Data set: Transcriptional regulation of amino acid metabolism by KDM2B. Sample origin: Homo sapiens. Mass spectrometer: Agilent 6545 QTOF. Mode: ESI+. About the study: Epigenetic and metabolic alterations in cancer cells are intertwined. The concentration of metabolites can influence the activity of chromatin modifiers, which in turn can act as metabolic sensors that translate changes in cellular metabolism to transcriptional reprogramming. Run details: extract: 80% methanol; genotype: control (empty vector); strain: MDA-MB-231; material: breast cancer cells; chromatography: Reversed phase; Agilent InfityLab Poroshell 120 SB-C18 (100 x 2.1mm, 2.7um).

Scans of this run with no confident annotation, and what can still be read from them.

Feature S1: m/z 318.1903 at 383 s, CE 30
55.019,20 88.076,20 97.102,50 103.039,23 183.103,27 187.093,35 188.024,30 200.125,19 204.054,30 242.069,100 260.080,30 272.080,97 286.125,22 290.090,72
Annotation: Ion formula probably C15H28NO6+. This scan alone may not settle the call. Much of the strong signal is not assigned to this ion.

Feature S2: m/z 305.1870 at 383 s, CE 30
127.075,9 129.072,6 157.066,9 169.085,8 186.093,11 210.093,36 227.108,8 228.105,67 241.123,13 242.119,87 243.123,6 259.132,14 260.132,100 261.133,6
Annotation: Precursor loses C2H7N to 260.132. Small ions: 127.075 C7H11O2+. No formula scored well. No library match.

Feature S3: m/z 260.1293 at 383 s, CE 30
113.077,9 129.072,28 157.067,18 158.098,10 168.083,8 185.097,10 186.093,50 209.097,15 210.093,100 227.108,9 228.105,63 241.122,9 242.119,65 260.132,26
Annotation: Probably not a sample metabolite as such: calcium adduct ion, CaC11H24O4+. Confidence 0.52.

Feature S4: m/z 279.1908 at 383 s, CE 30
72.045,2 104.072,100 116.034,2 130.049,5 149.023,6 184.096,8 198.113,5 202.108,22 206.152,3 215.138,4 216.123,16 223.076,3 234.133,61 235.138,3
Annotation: C12H27N2O5+; most likely C12H23NO5 as [M+NH4]+. No structure assigned. Confidence 0.74.
Peak assignments: 216.123 = C10H18NO4+ (loss of C2H9NO); 202.108 = C9H16NO4+ (loss of C3H11NO); 198.113 = C10H16NO3+ (loss of C2H11NO2); 130.049 = C5H8NO3+ (loss of C7H19NO2); 104.072 = C4H10NO2+ (loss of C8H17NO3)

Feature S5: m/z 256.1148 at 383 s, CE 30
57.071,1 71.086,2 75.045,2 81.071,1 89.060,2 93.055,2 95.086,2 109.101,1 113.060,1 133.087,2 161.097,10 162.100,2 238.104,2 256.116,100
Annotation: C10H19NNaO5+; most likely C10H19NO5 as [M+Na]+. No structure assigned. Another ion of the same compound would help confirm this. Confidence 0.92.
Peak assignments: 256.116 = C10H19NNaO5+ (precursor); 133.087 = C6H13O3+ (loss of C4H6NNaO2); 113.060 = C6H9O2+ (loss of C4H10NNaO3); 109.101 = C8H13+ (loss of C2H6NNaO5); 95.086 = C7H11+ (loss of C3H8NNaO5); 93.055 = C3H9O3+ (loss of C7H10NNaO2); 89.060 = C4H9O2+ (loss of C6H10NNaO3); 81.071 = C6H9+ (loss of C4H10NNaO5); 75.045 = C3H7O2+ (loss of C7H12NNaO3); 71.086 = C5H11+ (loss of C5H8NNaO5); 57.071 = C4H9+ (loss of C6H10NNaO5)

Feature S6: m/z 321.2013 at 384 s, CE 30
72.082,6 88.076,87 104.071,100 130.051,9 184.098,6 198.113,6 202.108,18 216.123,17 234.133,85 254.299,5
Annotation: C14H29N2O6+; most likely C14H28N2O6 as [M+H]+. No structure assigned. Confidence 0.88.
Peak assignments: 216.123 = C10H18NO4+ (loss of C4H11NO2); 202.108 = C9H16NO4+ (loss of C5H13NO2); 130.051 = C5H8NO3+ (loss of C9H21NO3); 104.071 = C4H10NO2+; 88.076 = C4H10NO+; 72.082 = C4H10N+
Chance of each structure for C14H28N2O6 [M+H]+: N,N,N`,N`-Tetrakis(2-hydroxyethyl)hexanediamide, O=C(CCCCC(=O)N(CCO)CCO)N(CCO)CCO, p=0.12; bis[2-(2-hydroxyethylamino)ethyl] hexanedioate, O=C(CCCCC(=O)OCCNCCO)OCCNCCO, p=0.05; something else, p=0.83

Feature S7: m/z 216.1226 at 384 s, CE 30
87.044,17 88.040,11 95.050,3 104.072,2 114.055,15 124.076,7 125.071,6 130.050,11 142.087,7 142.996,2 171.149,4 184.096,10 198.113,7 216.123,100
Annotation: C10H18NO4+; most likely C10H17NO4 as [M+H]+. No structure assigned. Confidence 0.85.
Peak assignments: 216.123 = C10H18NO4+ (precursor); 198.113 = C10H16NO3+ (loss of H2O); 142.087 = C7H12NO2+ (loss of C3H6O2); 130.050 = C5H8NO3+ (loss of C5H10O); 124.076 = C7H10NO+ (loss of C3H8O3); 114.055 = C5H8NO2+ (loss of C5H10O2); 104.072 = C4H10NO2+ (loss of C6H8O2); 95.050 = C6H7O+ (loss of C4H11NO3); 88.040 = C3H6NO2+ (loss of C7H12O2); 87.044 = C4H7O2+ (loss of C6H11NO2)

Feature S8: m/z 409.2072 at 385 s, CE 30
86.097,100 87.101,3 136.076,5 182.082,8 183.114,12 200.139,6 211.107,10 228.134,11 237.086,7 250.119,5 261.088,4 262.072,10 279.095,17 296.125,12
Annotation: [M+H]+ of C19H28N4O6; a weak lead is Ile-Asn-Tyr, CCC(C)C(N)C(=O)NC(CC(N)=O)C(=O)NC(Cc1ccc(O)cc1)C(=O)O or something close to it. Confidence 0.53.
Peak assignments: 296.125 = C13H18N3O5+ (loss of C6H11NO); 262.072 = C13H12NO5+ (loss of C6H17N3O); 261.088 = C13H13N2O4+ (loss of C6H16N2O2); 250.119 = C12H16N3O3+ (loss of C7H13NO3); 228.134 = C10H18N3O3+ (loss of C9H11NO3); 183.114 = C9H15N2O2+; 182.082 = C9H12NO3+; 136.076 = C8H10NO+; 86.097 = C5H12N+
Chance of each structure for C19H28N4O6 [M+H]+: Ile-Asn-Tyr, CCC(C)C(N)C(=O)NC(CC(N)=O)C(=O)NC(Cc1ccc(O)cc1)C(=O)O, p=0.16; Leu-Asn-Tyr, CC(C)CC(N)C(=O)NC(CC(N)=O)C(=O)NC(Cc1ccc(O)cc1)C(=O)O, p=0.14; something else, p=0.70
